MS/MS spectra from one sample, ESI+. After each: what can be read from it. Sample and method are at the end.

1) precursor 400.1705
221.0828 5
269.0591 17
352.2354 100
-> Composition C21H26N3O3S+; not identified further. A better scan would help confirm this. Elutes at 174 s.

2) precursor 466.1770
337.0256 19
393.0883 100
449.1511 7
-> Ranked ion formulas (unconfirmed): C28H24N3O4+ (65% of fragment height). If C28H24N3O4+: main product ions: 449.1511 C28H21N2O4+, 393.0883 C24H13N2O4+. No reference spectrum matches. Elutes at 184 s.

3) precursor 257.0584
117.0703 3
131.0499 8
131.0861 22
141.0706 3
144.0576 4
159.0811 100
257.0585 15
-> Mass differences fit H3PO4 to 159.0811. Low-mass fragments fit 131.0861 C10H11+. Ranked ion formulas (unconfirmed): C11H14O5P+ (88% of fragment height); C12H14ClO4+ (88% of fragment height). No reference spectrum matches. Elutes at 178 s.

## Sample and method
Instrument: LTQ Velos ETD
Method: LC-MS/MS lipidomics, positive mode
Run type: pooled QC
Project: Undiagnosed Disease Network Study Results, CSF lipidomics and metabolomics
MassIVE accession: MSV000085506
